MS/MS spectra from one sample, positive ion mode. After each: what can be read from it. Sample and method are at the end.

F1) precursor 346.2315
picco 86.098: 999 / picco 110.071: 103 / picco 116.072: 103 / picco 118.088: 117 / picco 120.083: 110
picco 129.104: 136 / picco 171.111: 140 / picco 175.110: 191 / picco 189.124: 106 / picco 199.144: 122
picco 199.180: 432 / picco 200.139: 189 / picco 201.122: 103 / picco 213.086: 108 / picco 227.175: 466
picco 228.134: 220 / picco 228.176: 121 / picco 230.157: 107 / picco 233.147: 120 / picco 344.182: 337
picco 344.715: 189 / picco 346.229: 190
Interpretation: Ion formula C16H32N3O5+; adduct and structure open. A better scan would help confirm this. Observed at 2.2 min.

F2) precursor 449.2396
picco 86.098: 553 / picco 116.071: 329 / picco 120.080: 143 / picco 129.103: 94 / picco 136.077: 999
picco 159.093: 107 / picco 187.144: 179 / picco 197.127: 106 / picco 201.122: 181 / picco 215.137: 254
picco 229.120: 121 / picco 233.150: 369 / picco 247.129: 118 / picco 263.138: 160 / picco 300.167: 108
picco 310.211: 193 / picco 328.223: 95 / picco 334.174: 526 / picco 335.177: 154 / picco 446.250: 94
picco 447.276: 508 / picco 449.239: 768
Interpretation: Fragments with one fitting formula: 116.071 C5H10NO2+. Observed at 2.5 min.

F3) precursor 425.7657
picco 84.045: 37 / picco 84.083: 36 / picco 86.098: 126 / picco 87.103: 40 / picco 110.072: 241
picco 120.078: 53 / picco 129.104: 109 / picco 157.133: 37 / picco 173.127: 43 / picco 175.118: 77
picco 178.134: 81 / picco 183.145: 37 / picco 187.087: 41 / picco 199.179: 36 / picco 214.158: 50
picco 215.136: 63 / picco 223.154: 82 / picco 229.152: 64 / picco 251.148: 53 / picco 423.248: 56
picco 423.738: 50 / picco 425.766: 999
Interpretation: Fragments with one fitting formula: 84.045 C4H6NO+. Possible markers: 84.045 (glutamate or glutamine fragment). Observed at 3.1 min.

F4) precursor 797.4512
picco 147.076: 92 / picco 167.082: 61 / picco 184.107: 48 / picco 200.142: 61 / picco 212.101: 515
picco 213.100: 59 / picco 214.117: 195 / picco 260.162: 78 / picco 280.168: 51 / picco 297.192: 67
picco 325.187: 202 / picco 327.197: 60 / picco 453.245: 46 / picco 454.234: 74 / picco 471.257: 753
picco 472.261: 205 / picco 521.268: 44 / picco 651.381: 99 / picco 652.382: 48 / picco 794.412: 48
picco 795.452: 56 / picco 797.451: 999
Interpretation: Best ion formula, uncertain: C35H61N10O11+. Observed at 3.2 min.
Assigned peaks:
  797.451 precursor
  521.268 C19H37N8O9+
  454.234 C25H32N3O5+
  327.197 C21H27O3+
  260.162 C12H18N7+
  167.082 C8H11N2O2+
  147.076 C5H11N2O3+

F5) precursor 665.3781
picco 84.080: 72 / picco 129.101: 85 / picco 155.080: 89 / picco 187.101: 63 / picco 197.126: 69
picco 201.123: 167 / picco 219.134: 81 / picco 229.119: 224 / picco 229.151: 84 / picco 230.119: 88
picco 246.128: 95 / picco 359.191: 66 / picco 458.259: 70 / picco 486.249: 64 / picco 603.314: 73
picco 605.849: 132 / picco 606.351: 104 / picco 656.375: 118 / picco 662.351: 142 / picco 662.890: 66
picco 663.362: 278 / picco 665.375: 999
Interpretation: Fragments with one fitting formula: 84.080 C5H10N+. Possible markers: 84.080 (lysine or pipecolate immonium). Observed at 3.2 min.

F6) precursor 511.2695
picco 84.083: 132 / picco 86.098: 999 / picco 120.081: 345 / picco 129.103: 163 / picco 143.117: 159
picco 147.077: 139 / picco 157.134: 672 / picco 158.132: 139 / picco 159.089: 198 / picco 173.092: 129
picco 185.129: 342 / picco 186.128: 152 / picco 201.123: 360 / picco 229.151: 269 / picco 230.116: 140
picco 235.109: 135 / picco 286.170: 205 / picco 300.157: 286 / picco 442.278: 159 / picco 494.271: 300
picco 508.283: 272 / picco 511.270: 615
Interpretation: Fragments with one fitting formula: 173.092 C7H13N2O3+, 157.134 C8H17N2O+, 147.077 C5H11N2O3+, 129.103 C6H13N2O+, 120.081 C8H10N+. Possible markers: 120.081 (phenylalanine immonium). Observed at 3.3 min.

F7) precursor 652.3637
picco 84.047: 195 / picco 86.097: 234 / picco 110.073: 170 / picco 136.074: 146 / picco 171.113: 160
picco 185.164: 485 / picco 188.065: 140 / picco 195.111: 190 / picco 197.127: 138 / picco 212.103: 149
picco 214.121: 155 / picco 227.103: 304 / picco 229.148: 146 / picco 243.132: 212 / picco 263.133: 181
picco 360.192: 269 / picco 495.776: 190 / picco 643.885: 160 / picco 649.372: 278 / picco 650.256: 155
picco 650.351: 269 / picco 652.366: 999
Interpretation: Fragments with one fitting formula: 171.113 C8H15N2O2+, 86.097 C5H12N+. Possible markers: 86.097 (leucine or isoleucine immonium). Observed at 3.7 min.

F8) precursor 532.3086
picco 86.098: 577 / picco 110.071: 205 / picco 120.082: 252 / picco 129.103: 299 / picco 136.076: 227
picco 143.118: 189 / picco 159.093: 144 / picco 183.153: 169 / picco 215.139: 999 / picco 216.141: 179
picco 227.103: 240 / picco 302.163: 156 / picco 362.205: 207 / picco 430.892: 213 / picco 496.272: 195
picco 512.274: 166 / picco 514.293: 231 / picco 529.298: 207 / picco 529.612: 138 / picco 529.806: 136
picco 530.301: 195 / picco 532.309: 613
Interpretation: Fragments with one fitting formula: 159.093 C10H11N2+, 136.076 C8H10NO+, 110.071 C5H8N3+. Possible markers: 136.076 (tyrosine immonium), 110.071 (histidine immonium). Observed at 3.8 min.

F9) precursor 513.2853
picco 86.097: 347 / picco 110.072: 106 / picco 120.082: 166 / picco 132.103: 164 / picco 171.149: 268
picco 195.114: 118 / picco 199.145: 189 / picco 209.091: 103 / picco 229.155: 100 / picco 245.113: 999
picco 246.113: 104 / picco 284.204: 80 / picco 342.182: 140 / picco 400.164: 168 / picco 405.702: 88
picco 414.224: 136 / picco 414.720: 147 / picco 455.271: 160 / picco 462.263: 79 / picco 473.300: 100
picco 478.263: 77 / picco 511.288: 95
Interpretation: Fragments with one fitting formula: 120.082 C8H10N+, 86.097 C5H12N+. Possible markers: 120.082 (phenylalanine immonium), 86.097 (leucine or isoleucine immonium). Observed at 3.8 min.

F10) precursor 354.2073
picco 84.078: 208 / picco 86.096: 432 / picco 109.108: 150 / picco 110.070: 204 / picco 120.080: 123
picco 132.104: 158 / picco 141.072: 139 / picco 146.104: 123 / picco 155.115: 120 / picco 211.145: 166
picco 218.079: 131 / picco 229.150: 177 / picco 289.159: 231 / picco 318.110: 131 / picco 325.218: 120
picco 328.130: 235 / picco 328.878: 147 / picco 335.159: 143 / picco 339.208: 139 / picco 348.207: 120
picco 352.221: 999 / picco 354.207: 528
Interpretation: Fragments with one fitting formula: 120.080 C8H10N+, 86.096 C5H12N+. Possible markers: 86.096 (leucine or isoleucine immonium). Observed at 3.8 min.

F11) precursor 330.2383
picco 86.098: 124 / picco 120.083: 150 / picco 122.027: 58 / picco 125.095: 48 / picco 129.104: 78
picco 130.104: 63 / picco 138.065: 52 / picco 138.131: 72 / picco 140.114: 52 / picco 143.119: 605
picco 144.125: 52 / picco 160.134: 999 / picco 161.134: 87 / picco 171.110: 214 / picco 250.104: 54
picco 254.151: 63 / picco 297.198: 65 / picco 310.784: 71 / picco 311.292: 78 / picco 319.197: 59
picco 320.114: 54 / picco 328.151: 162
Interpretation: C16H32N3O4+; most likely C16H31N3O4 as [M+H]+. No structure assigned. Some main peaks are unassigned, so the spectrum may be mixed. Observed at 3.9 min.

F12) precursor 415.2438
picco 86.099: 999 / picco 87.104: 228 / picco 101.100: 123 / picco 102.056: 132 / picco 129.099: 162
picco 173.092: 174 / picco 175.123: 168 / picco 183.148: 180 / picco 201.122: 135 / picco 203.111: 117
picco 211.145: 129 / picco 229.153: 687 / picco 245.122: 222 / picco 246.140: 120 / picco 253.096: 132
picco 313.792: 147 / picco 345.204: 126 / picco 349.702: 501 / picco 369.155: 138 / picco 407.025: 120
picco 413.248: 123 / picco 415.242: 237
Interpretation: Fragments with one fitting formula: 173.092 C7H13N2O3+. Observed at 3.9 min.

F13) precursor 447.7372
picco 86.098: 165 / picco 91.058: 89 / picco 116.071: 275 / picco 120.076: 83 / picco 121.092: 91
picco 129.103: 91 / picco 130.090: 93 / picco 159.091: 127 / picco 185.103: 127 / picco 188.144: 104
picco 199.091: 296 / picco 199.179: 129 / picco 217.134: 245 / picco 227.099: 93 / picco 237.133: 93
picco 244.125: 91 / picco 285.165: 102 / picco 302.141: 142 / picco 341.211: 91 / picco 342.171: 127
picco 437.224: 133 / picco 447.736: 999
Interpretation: Fragments with one fitting formula: 129.103 C6H13N2O+, 116.071 C5H10NO2+. Observed at 3.9 min.

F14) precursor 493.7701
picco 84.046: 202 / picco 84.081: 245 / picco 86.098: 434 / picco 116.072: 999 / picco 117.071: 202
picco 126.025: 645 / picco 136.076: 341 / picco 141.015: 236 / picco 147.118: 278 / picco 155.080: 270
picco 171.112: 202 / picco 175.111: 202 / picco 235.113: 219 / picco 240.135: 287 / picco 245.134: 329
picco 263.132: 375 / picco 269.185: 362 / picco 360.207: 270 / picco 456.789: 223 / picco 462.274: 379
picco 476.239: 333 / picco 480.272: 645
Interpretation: Fragments with one fitting formula: 136.076 C8H10NO+, 84.081 C5H10N+. Possible markers: 136.076 (tyrosine immonium), 84.081 (lysine or pipecolate immonium). Observed at 4.2 min.

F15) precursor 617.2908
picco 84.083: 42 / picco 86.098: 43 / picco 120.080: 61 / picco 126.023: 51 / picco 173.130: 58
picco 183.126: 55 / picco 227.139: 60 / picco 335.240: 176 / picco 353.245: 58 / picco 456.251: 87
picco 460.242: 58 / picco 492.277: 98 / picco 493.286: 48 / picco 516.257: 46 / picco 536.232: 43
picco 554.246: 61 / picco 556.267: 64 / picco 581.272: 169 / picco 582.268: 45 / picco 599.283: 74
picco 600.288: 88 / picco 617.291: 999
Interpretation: Neutral losses: H2O to 599.283, 2 H2O to 581.272. Observed at 4.4 min.

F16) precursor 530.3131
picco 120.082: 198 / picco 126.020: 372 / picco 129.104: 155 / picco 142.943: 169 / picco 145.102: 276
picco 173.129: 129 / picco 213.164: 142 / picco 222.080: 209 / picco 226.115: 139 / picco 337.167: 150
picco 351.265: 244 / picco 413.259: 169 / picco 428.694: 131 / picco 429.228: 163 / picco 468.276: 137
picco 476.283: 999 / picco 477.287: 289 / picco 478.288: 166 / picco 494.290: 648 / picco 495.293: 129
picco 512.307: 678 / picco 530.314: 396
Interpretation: Best ion formula, uncertain: C27H48NO7S+. Observed at 5.0 min.

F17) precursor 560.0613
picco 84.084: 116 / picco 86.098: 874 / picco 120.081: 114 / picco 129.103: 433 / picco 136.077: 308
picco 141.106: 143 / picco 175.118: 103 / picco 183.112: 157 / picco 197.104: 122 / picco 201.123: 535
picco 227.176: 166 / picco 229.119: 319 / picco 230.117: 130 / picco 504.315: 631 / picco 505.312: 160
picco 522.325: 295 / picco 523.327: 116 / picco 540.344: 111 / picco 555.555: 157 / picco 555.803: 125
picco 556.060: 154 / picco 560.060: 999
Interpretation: Fragments with one fitting formula: 129.103 C6H13N2O+, 120.081 C8H10N+. Observed at 5.6 min.

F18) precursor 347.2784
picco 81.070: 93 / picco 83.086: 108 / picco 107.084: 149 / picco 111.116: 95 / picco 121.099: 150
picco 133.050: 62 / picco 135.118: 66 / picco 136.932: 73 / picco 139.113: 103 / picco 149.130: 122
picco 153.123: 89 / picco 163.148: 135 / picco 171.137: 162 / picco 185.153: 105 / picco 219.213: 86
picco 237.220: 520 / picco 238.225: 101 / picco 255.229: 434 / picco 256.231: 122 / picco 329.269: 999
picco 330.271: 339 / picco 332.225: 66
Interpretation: A weak lead: MG 16:0;O, C19H38O5, [M+H]+. Observed at 6.8 min.

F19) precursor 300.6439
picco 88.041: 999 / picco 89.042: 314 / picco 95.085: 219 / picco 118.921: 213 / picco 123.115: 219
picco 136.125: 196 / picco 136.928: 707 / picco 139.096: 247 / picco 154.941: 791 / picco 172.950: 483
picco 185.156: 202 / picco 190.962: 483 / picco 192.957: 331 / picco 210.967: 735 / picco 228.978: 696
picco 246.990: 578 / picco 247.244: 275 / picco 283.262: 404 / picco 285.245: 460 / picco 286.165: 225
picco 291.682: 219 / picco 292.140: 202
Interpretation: Fragments with one fitting formula: 95.085 C7H11+. Observed at 8.4 min.

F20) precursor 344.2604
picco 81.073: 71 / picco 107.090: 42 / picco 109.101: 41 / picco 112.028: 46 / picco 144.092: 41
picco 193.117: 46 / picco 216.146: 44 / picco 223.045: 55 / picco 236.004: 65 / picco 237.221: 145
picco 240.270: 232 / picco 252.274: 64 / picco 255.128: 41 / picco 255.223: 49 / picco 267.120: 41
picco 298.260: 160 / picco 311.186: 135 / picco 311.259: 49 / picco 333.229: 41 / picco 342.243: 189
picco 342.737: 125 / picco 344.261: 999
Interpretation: Fragments with one fitting formula: 109.101 C8H13+. Observed at 9.0 min.

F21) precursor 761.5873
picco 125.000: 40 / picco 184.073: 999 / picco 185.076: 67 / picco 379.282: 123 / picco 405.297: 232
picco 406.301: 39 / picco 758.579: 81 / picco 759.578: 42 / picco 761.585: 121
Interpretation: Probably PC 34:1, C42H82NO8P, as [M+H]+. The selected precursor is its M+1 isotope peak. Observed at 10.0 min.

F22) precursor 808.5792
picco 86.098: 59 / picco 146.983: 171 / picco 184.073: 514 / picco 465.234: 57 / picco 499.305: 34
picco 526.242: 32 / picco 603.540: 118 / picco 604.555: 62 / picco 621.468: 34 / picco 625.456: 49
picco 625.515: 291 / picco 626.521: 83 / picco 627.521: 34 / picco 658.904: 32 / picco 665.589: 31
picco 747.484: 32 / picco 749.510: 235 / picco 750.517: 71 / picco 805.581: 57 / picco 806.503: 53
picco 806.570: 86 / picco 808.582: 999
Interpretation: Neutral losses: C3H9N to 749.510. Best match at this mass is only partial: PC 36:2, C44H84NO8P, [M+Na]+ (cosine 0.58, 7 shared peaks). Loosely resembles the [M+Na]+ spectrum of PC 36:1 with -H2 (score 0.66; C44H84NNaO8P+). Observed at 12.8 min.

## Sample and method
Organism: Mus musculus
MS platform: maXis
Preparation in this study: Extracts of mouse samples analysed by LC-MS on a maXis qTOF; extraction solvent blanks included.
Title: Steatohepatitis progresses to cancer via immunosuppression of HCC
Tags: HCC, NAFLD, NASH
